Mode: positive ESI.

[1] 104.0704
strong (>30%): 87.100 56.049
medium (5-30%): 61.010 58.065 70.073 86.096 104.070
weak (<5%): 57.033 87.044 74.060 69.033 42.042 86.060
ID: C4H10NO2+; most likely C4H9NO2 as [M+H]+. No structure assigned. Some main peaks are unassigned, so the spectrum may be mixed. The spectrum may be mixed. tR 13.4 min. Collision energy 50.

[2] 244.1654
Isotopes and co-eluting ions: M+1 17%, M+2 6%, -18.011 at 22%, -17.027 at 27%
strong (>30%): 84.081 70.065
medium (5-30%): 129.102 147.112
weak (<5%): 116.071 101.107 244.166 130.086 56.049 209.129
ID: [M+H]+ of C11H21N3O3; a weak lead is Lysylproline, NCCCCC(N)C(=O)N1CCCC1C(=O)O or something close to it. tR 13.5 min. Collision energy 50.
Chance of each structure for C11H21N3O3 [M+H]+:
  Lysylproline, NCCCCC(N)C(=O)N1CCCC1C(=O)O (0.16)
  prolyllysine, NCCCCC(NC(=O)C1CCCN1)C(=O)O (0.14)
  other (0.70)
Assigned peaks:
  70.065: C4H8N+
  84.081: C5H10N+
  101.107: C5H13N2+
  116.071: C5H10NO2+
  129.102: C6H13N2O+
  147.112: C6H15N2O2+
  244.166: C11H22N3O3+ precursor

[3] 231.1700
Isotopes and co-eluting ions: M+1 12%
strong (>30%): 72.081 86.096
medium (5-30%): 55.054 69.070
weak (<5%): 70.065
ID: [M+H]+ of C11H22N2O3; a weak lead is ValylIsoleucine, CCC(C)C(NC(=O)C(N)C(C)C)C(=O)O or something close to it. tR 13.5 min. Collision energy 50.
Assigned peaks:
  55.054: C4H7+
  69.070: C5H9+
  72.081: C4H10N+
  86.096: C5H12N+

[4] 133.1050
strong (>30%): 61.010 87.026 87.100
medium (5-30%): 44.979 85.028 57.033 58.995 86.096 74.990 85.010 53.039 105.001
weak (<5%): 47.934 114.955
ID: Ion formula probably C6H14NO2+. What was isolated is the M+1 isotope of that ion. The spectrum may be mixed. tR 13.4 min. Collision energy 50.

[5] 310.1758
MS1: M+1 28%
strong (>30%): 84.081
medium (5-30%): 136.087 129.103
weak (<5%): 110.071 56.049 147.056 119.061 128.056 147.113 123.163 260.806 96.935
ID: [M+H]+ of C15H23N3O4; a weak lead is H-Lys-Tyr-OH, NCCCCC(N)C(=O)NC(Cc1ccc(O)cc1)C(=O)O or something close to it. Class: Carboxylic acids and derivatives. tR 13.4 min. Collision energy 50.
Chance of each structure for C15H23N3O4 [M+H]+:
  H-Lys-Tyr-OH, NCCCCC(N)C(=O)NC(Cc1ccc(O)cc1)C(=O)O (0.67)
  other (0.33)
Assigned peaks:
  56.049: C3H6N+
  84.081: C5H10N+
  110.071: C5H8N3+
  129.103: C6H13N2O+
  136.087: C7H10N3+

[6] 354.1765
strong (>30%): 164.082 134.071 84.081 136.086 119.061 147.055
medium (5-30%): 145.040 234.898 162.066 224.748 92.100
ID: C15H24N5O5+; most likely C15H23N5O5 as [M+H]+. No structure assigned. tR 13.5 min. Collision energy 50.
Assigned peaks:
  84.081: C5H10N+
  119.061: C7H7N2+
  134.071: C7H8N3+
  136.086: C7H10N3+
  145.040: C8H5N2O+
  147.055: C8H7N2O+
  162.066: C8H8N3O+
  164.082: C8H10N3O+

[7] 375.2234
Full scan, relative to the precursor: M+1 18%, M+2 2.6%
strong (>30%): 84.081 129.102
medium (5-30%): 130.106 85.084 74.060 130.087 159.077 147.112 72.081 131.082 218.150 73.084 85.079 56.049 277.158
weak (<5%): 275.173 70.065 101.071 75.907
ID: C16H31N4O6+; most likely C16H30N4O6 as [M+H]+. No structure assigned. tR 13.4 min. Collision energy 50.
Assigned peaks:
  56.049: C3H6N+
  72.081: C4H10N+
  74.060: C3H8NO+
  84.081: C5H10N+
  129.102: C6H13N2O+
  130.087: C6H12NO2+
  131.082: C5H11N2O2+
  147.112: C6H15N2O2+
  159.077: C6H11N2O3+
  218.150: C9H20N3O3+

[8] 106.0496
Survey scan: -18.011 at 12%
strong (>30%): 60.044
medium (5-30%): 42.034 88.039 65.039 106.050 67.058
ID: [M+H]+ of C3H7NO3, probably SERINE, NC(CO)C(=O)O. tR 13.4 min. Collision energy 50.
Chance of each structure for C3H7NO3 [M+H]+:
  SERINE, NC(CO)C(=O)O (0.72)
  other (0.28)
Assigned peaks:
  42.034: C2H4N+
  60.044: C2H6NO+
  88.039: C3H6NO2+
  106.050: C3H8NO3+ precursor

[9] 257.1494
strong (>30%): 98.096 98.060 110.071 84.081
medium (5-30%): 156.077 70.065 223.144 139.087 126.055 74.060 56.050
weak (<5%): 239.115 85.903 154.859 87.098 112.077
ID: C12H21N2O4+; most likely C12H20N2O4 as [M+H]+. No structure assigned. The spectrum may be mixed. tR 13.4 min. Collision energy 50.
Chance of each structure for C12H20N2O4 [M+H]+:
  CCC(C)C(NC(=O)CN1CCCC1=O)C(=O)O (0.10)
  CC(C)CC(NC(=O)C1CCCN1C=O)C(=O)O (in silico) (0.06)
  CCC(C)C(NC(=O)C1CCCN1C=O)C(=O)O (in silico) (0.05)
  CC(C)CC(NC(=O)CN1CCCC1=O)C(=O)O (0.03)
  other (0.76)
Assigned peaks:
  56.050: C3H6N+
  70.065: C4H8N+
  74.060: C3H8NO+
  84.081: C5H10N+
  98.060: C5H8NO+
  98.096: C6H12N+
  126.055: C6H8NO2+
  139.087: C7H11N2O+

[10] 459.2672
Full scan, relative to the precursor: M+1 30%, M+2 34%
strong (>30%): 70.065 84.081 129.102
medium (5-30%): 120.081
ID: Composition C18H35N8O6+; not identified further. This scan alone may not settle the call. tR 13.4 min. Collision energy 50.
Assigned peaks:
  70.065: C4H8N+
  84.081: C5H10N+
  120.081: C8H10N+
  129.102: C6H13N2O+

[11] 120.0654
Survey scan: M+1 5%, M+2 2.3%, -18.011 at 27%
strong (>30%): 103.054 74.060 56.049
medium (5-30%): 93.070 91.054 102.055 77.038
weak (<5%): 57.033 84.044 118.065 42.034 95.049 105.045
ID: Composition C4H10NO3+; not identified further. tR 13.5 min. Collision energy 50.

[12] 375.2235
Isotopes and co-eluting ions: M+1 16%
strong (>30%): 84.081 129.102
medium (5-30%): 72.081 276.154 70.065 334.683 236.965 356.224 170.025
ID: C16H31N4O6+; most likely C16H30N4O6 as [M+H]+. No structure assigned. tR 13.5 min. Collision energy 50.
Chance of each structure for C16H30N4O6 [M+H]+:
  Lys-Glu-Val, CC(C)C(NC(=O)C(CCC(=O)O)NC(=O)C(N)CCCCN)C(=O)O (0.30)
  Glu-Lys-Val, CC(C)C(NC(=O)C(CCCCN)NC(=O)C(N)CCC(=O)O)C(=O)O (0.04)
  other (0.66)
Assigned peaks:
  70.065: C4H8N+
  72.081: C4H10N+
  84.081: C5H10N+
  129.102: C6H13N2O+

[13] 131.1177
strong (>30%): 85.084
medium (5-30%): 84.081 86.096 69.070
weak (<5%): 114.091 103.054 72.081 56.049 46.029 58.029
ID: C6H15N2O+; most likely C6H14N2O as [M+H]+. No structure assigned. Some main peaks are unassigned, so the spectrum may be mixed. The spectrum may be mixed. tR 13.5 min. Collision energy 50.

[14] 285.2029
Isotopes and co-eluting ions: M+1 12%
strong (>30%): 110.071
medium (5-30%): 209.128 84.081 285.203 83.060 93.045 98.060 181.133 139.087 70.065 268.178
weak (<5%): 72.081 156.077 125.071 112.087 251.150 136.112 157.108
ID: Tentative formulas, best first: C12H25N6O2+ 0.72. If right, neutral C12H24N6O2, [M+H]+. Under C12H25N6O2+: assigned ions: 181.133 C10H17N2O+, 139.087 C7H11N2O+, 110.071 C5H8N3+, 98.060 C5H8NO+, 93.045 C5H5N2+, 84.081 C5H10N+, 83.060 C4H7N2+, 70.065 C4H8N+. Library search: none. tR 13.4 min. Collision energy 50.

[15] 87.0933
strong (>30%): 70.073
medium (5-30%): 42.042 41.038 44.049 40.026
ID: Fragments with one fitting formula: 44.049 C2H6N+, 41.038 C3H5+. No confident formula. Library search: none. The spectrum may be mixed. tR 13.4 min. Collision energy 50.

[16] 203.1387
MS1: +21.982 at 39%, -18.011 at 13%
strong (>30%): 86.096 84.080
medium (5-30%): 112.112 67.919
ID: C9H19N2O3+; most likely C9H18N2O3 as [M+H]+. No structure assigned. tR 13.4 min. Collision energy 50.
Chance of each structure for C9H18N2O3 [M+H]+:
  Leu-ala, CC(C)CC(N)C(=O)NC(C)C(=O)O (0.12)
  Ala-Ile, CCC(C)C(NC(=O)C(C)N)C(=O)O (0.05)
  H-ile-ala-oh, CCC(C)C(N)C(=O)NC(C)C(=O)O (0.04)
  other (0.79)
Assigned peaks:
  84.080: C5H10N+
  86.096: C5H12N+
  112.112: C7H14N+

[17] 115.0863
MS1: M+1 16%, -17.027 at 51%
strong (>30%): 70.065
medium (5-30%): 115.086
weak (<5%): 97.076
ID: Composition C5H11N2O+; not identified further. tR 13.4 min. Collision energy 50.
Chance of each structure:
  Ornithine, NCCCC(N)C(=O)O as [M+H-H2O]+ (0.30)
  prolinamide, NC(=O)C1CCCN1 as [M+H]+ (0.08)
  3-aminopiperidin-2-one, NC1CCCNC1=O as [M+H]+ (0.04)
  other (0.58)
Assigned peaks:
  70.065: C4H8N+
  115.086: C5H11N2O+ precursor

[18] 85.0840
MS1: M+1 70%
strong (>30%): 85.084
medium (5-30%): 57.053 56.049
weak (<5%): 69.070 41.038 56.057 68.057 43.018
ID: Composition C5H10N+; not identified further. What was isolated is the M+1 isotope of that ion. tR 13.4 min. Collision energy 50.

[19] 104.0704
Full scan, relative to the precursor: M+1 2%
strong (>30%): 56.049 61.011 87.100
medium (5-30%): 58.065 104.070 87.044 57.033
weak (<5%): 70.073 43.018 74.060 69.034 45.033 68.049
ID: C4H10NO2+; most likely C4H9NO2 as [M+H]+. No structure assigned. tR 13.5 min. Collision energy 50.
Chance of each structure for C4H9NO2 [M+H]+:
  (3-aminooxetan-3-yl)methanol, NC1(CO)COC1 (0.11)
  other (0.89)
Assigned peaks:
  56.049: C3H6N+
  57.033: C3H5O+
  58.065: C3H8N+
  87.044: C4H7O2+
  104.070: C4H10NO2+ precursor

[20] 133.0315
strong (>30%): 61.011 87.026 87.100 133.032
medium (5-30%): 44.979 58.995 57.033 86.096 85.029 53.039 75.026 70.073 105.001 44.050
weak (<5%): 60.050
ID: Mass differences fit CH2O2 to 87.026. Fragments with one fitting formula: 85.029 C4H5O2+, 57.033 C3H5O+, 53.039 C4H5+. No confident formula. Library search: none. The spectrum may be mixed. tR 13.5 min. Collision energy 50.

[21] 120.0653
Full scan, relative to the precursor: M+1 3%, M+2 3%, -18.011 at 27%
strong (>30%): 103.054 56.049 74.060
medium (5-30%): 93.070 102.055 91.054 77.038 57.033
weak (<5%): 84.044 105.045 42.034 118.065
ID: Composition C4H10NO3+; not identified further. tR 13.4 min. Collision energy 50.

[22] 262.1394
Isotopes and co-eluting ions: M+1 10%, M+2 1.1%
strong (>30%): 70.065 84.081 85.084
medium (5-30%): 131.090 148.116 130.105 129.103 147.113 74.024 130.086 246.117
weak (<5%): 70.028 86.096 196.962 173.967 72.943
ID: C10H20N3O5+; most likely C10H19N3O5 as [M+H]+. No structure assigned. tR 13.4 min. Collision energy 50.
Chance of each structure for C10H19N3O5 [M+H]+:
  N5-((S)-4-Amino-1-carboxybutyl)-glutamine, NCCCC(NC(=O)CCC(N)C(=O)O)C(=O)O (0.07)
  NC(CCCNC(=O)CCC(N)C(=O)O)C(=O)O (0.04)
  other (0.89)
Assigned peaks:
  70.028: C3H4NO+
  70.065: C4H8N+
  74.024: C2H4NO2+
  84.081: C5H10N+
  86.096: C5H12N+
  129.103: C6H13N2O+
  130.086: C6H12NO2+
  147.113: C6H15N2O2+

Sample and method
Mass spectrometer: Thermo Orbitrap Exploris 240
Run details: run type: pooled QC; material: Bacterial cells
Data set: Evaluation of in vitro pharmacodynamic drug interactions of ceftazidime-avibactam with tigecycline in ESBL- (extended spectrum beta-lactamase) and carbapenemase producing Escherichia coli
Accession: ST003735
